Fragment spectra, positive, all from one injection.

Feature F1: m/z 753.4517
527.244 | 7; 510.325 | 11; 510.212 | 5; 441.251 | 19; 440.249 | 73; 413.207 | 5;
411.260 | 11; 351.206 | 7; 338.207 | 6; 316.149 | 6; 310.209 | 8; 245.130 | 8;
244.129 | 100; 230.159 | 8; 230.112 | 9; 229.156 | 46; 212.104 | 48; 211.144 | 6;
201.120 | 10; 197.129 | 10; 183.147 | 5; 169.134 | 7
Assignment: Likely formula C35H60N8O10 ([M+H]+, ion C35H61N8O10+). tR 197 s.
Annotated peaks: 169.134 = C9H17N2O+ | 197.129 = C10H17N2O2+ | 211.144 = C11H19N2O2+ | 212.104 = C9H14N3O3+ | 229.156 = C11H21N2O3+ | 510.212 = C23H32N3O10+ | 527.244 = C22H35N6O9+

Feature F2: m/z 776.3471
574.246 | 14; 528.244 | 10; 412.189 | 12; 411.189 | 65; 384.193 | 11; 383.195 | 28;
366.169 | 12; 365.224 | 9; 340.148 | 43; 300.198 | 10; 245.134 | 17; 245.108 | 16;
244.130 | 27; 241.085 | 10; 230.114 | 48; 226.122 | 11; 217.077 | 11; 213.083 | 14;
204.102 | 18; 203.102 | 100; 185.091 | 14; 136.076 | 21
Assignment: Likely formula C35H49N7O13 ([M+H]+, ion C35H50N7O13+). Class: Polypeptides. A better scan would help confirm this. tR 197 s.
Annotated peaks: 136.076 = C8H10NO+ | 204.102 = C12H14NO2+ | 213.083 = C4H13N4O6+ | 226.122 = C15H16NO+

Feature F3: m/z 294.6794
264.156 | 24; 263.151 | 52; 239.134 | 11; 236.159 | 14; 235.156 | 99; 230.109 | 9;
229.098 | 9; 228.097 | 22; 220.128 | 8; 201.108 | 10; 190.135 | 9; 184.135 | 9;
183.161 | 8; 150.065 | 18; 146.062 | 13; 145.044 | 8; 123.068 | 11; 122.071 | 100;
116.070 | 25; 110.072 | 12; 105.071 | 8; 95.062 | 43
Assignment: No confident formula. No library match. tR 197 s.

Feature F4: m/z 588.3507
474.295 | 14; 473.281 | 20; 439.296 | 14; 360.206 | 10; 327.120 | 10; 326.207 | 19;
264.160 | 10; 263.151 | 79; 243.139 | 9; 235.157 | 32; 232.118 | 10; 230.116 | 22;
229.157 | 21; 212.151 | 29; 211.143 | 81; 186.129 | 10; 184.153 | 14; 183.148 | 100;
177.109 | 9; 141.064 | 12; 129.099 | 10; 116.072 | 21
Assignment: Small ions: 116.072 C5H10NO2+. No confident formula. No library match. tR 197 s.

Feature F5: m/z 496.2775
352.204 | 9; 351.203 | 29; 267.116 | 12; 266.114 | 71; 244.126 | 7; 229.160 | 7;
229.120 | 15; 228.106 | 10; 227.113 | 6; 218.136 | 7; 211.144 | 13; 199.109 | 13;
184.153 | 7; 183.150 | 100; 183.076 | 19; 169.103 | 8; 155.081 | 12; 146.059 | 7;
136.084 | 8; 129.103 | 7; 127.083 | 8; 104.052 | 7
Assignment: Likely formula C23H37N5O7 ([M+H]+, ion C23H38N5O7+). A better scan would help confirm this. tR 198 s.
Annotated peaks: 129.103 = C6H13N2O+ | 155.081 = C7H11N2O2+ | 169.103 = C13H13+ | 183.076 = C8H11N2O3+ | 183.150 = C10H19N2O+ | 199.109 = C9H15N2O3+ | 211.144 = C11H19N2O2+ | 229.160 = C16H21O+ | 244.126 = C5H18N5O6+ | 266.114 = C12H16N3O4+

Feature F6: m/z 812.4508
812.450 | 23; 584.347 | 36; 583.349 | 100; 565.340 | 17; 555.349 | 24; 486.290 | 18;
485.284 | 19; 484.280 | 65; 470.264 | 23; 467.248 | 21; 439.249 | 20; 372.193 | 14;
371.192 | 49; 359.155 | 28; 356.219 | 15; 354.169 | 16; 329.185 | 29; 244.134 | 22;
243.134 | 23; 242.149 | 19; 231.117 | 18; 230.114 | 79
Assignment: Likely formula C36H61N9O12 ([M+H]+, ion C36H62N9O12+). tR 198 s.

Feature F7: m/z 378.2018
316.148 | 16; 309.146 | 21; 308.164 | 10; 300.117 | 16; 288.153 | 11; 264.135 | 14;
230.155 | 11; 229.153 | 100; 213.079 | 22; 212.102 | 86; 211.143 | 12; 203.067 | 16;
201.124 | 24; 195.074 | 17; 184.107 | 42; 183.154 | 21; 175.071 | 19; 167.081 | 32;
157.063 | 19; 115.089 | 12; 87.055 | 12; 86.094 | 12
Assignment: Probably not a sample metabolite as such: magnesium adduct ion, MgC18H30N2O5+. tR 198 s.

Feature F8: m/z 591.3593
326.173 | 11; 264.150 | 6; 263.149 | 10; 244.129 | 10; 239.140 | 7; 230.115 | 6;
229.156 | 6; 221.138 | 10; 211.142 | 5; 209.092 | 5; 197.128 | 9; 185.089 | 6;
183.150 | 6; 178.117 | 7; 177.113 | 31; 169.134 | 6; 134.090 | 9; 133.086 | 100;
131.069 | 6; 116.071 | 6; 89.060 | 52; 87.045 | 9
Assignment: Likely HO-PEG13-OH, OCCOCCOCCOCCOCCOCCOCCOCCOCCOCCOCCOCCOCCO (C26H54O14, [M+H]+). Class: Organooxygen compounds. tR 198 s.
Annotated peaks: 87.045 = C4H7O2+ | 89.060 = C4H9O2+ from *CCOCCO | 131.069 = C6H11O3+ | 133.086 = C6H13O3+ from *CCOCCOCCO | 177.113 = C8H17O4+ from *CCOCCOCCOCCO | 221.138 = C10H21O5+ from *CCOCCOCCOCCOCCO | 229.156 = C16H21O+ | 239.140 = C17H19O+ | 263.149 = C12H23O6+
Possible structures for C26H54O14 [M+H]+ (probability): HO-PEG13-OH, OCCOCCOCCOCCOCCOCCOCCOCCOCCOCCOCCOCCOCCO, p=78% | something else, p=22%

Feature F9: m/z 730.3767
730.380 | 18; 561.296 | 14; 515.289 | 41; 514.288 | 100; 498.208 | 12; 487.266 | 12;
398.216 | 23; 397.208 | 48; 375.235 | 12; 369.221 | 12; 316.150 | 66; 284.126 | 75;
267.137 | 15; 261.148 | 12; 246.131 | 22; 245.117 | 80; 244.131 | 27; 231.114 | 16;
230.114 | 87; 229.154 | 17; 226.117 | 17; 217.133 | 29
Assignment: Formula candidates: C39H56NO12+ (score 0.08, explains 96%). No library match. tR 198 s.

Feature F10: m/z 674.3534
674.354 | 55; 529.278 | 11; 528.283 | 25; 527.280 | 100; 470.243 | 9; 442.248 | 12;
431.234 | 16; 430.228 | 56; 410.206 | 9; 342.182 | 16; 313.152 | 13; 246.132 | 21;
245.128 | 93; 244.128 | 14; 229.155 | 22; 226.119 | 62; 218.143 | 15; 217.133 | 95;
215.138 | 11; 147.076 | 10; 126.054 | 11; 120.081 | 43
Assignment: Likely CC(C)C(NC(=O)C(CO)NC(=O)C(CCC(N)=O)NC(=O)C1CCCN1C(=O)C1CCCN1C(=O)C(N)Cc1ccccc1)C(=O)O or a close isomer (C32H47N7O9, [M+H]+). Class: Polypeptides. tR 201 s.
Annotated peaks: 120.081 = C8H10N+ | 126.054 = C6H8NO2+ | 147.076 = C5H11N2O3+ | 215.138 = C10H19N2O3+ | 217.133 = C13H17N2O+ | 226.119 = C10H16N3O3+ | 229.155 = C11H21N2O3+ | 245.128 = C14H17N2O2+ | 674.354 = precursor
Possible structures for C32H47N7O9 [M+H]+ (probability): CC(C)C(NC(=O)C(CO)NC(=O)C(CCC(N)=O)NC(=O)C1CCCN1C(=O)C1CCCN1C(=O)C(N)Cc1ccccc1)C(=O)O, p=72% | something else, p=28%

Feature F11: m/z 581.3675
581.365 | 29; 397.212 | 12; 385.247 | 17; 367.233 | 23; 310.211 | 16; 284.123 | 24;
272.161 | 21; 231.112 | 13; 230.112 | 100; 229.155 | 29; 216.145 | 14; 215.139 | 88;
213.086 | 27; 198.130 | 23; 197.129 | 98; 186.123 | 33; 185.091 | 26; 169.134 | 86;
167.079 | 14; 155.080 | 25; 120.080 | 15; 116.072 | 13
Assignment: Tentatively CC(C)CC(NC(=O)C(NC(=O)C1CCCN1)C(C)C)C(=O)NCC(=O)N1CCCC1C(=O)NC(C(=O)O)C(C)C or a related isomer (C28H48N6O7, [M+H]+). tR 201 s.
Annotated peaks: 116.072 = C5H10NO2+ | 120.080 = C8H10N+ | 169.134 = C9H17N2O+ | 185.091 = C8H13N2O3+ | 186.123 = C8H16N3O2+ | 197.129 = C10H17N2O2+ | 215.139 = C10H19N2O3+ | 229.155 = C11H21N2O3+ | 230.112 = C9H16N3O4+ | 231.112 = C13H15N2O2+ | 272.161 = C12H22N3O4+ | 397.212 = C18H29N4O6+ | 581.365 = precursor
Possible structures for C28H48N6O7 [M+H]+ (probability): CC(C)CC(NC(=O)C(NC(=O)C1CCCN1)C(C)C)C(=O)NCC(=O)N1CCCC1C(=O)NC(C(=O)O)C(C)C, p=41% | something else, p=59%

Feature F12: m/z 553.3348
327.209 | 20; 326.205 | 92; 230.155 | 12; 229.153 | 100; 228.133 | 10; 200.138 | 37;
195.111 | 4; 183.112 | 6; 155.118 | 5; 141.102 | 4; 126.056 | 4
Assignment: Tentatively CCC(C)C(NC(=O)C(N)CC(N)=O)C(=O)N1CCCC1C(=O)N1CCCC1C(=O)NC(CC(C)C)C(=O)O or a related isomer (C26H44N6O7, [M+H]+). Class: Polypeptides. A better scan would help confirm this. tR 202 s.
Annotated peaks: 126.056 = C6H8NO2+ | 141.102 = C7H13N2O+ | 155.118 = C8H15N2O+ | 183.112 = C9H15N2O2+ | 200.138 = C9H18N3O2+ | 228.133 = C10H18N3O3+ | 229.153 = C11H21N2O3+
Possible structures for C26H44N6O7 [M+H]+ (probability): CCC(C)C(NC(=O)C(N)CC(N)=O)C(=O)N1CCCC1C(=O)N1CCCC1C(=O)NC(CC(C)C)C(=O)O, p=30% | CCC(C)C(NC(=O)C1CCCN1C(=O)C1CCCN1C(=O)C(NC(=O)C(N)CC(N)=O)C(C)CC)C(=O)O (in silico), p=9% | something else, p=61%

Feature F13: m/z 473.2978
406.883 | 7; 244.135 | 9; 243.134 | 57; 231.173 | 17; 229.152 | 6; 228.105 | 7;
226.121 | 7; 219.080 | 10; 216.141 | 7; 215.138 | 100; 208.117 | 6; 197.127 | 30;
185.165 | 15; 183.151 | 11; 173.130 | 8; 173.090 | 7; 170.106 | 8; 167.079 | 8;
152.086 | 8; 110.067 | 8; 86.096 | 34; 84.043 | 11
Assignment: Likely formula C22H40N4O7 ([M+H]+, ion C22H41N4O7+). A better scan would help confirm this. tR 202 s.
Annotated peaks: 86.096 = C5H12N+ | 173.090 = C7H13N2O3+ | 173.130 = C8H17N2O2+ | 183.151 = C10H19N2O+ | 185.165 = C10H21N2O+ | 197.127 = C10H17N2O2+ | 208.117 = C8H18NO5+ | 215.138 = C10H19N2O3+ | 219.080 = C16H11O+ | 226.121 = C15H16NO+ | 243.134 = C11H19N2O4+

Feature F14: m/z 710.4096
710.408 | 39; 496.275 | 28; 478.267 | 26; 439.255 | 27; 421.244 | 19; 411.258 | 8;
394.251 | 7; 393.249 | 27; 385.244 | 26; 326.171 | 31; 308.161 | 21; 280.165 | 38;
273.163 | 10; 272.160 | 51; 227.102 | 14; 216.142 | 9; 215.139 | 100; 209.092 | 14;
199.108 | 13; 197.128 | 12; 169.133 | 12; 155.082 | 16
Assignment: Tentatively CC(C)CC(NC(=O)C(NC(=O)C1CCCN1C(=O)C(N)CCC(=O)O)C(C)C)C(=O)NCC(=O)N1CCCC1C(=O)NC(C(=O)O)C(C)C or a related isomer (C33H55N7O10, [M+H]+). Class: Polypeptides. tR 203 s.
Annotated peaks: 155.082 = C7H11N2O2+ | 169.133 = C9H17N2O+ | 197.128 = C10H17N2O2+ | 199.108 = C9H15N2O3+ | 209.092 = C10H13N2O3+ | 215.139 = C10H19N2O3+ | 280.165 = C14H22N3O3+ | 710.408 = precursor
Possible structures for C33H55N7O10 [M+H]+ (probability): CC(C)CC(NC(=O)C(NC(=O)C1CCCN1C(=O)C(N)CCC(=O)O)C(C)C)C(=O)NCC(=O)N1CCCC1C(=O)NC(C(=O)O)C(C)C, p=66% | something else, p=34%

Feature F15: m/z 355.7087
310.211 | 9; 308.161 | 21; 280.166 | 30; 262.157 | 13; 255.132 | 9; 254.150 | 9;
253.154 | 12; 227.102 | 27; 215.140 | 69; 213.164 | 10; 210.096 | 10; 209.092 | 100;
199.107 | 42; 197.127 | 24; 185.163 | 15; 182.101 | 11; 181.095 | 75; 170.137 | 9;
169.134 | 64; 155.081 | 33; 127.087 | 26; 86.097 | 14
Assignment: Small ions: 86.097 C5H12N+. No confident formula. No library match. tR 203 s.

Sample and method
Mass spectrometer: maXis
Sample: treatment: Chenodeoxycholic acid; setting: bioreactor; time: 12 h
Data set: Bile Acid Bioreactor Samples
Accession: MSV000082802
